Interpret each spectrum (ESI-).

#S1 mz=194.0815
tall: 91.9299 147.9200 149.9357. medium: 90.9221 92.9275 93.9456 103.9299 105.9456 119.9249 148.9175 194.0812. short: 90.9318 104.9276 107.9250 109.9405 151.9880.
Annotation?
Reads as inorganic or metal-containing ion. The spectrum may be mixed. Eluted at 9.1 min. Collision energy 21.5.

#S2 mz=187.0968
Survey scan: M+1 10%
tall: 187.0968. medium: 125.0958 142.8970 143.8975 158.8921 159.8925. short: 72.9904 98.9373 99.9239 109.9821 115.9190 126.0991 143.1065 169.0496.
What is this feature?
Reads as inorganic or metal-containing ion. This scan alone may not settle the call. Eluted at 9.1 min. Collision energy 21.5.

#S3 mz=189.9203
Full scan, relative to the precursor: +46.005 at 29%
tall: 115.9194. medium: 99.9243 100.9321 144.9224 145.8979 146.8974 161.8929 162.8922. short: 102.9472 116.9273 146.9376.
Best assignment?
Reads as inorganic or metal-containing ion. Eluted at 9.1 min. Collision energy 21.5.

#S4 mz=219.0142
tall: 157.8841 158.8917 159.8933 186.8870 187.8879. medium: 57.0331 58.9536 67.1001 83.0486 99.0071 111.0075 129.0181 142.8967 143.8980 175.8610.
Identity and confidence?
Reads as inorganic or metal-containing ion. The spectrum may be mixed. Eluted at 9.1 min. Collision energy 21.5.

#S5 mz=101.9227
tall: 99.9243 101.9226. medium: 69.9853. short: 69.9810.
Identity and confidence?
Reads as inorganic or metal-containing ion. This scan alone may not settle the call. The spectrum may be mixed. Eluted at 9.1 min. Collision energy 21.5.

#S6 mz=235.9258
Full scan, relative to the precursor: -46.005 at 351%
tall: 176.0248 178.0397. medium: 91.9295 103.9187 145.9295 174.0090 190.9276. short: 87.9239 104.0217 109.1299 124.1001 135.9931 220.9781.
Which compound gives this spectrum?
Reads as inorganic or metal-containing ion. Eluted at 9.1 min. Collision energy 21.5.

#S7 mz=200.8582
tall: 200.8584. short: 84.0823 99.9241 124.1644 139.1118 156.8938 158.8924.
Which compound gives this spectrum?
Reads as inorganic or metal-containing ion. Eluted at 9.1 min. Collision energy 21.5.

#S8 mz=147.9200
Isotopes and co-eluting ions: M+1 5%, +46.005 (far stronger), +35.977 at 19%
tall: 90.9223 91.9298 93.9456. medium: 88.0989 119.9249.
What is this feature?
Reads as inorganic or metal-containing ion. Eluted at 9.1 min. Collision energy 21.5.

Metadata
Organism or sample type: Solanum lycopersicum
Acquired on: Thermo Q Exactive Plus Orbitrap
Sample metadata: strain: Moneymaker; material: roots; extract: isopropanol/chloroform/methanol lipid extraction; method: C30 reversed phase, negative mode; treatment: hypoxia (48 h waterlogging); chromatography: Reversed phase; Thermo Accucore C30 (150 x 2.1mm,2.6um)
Data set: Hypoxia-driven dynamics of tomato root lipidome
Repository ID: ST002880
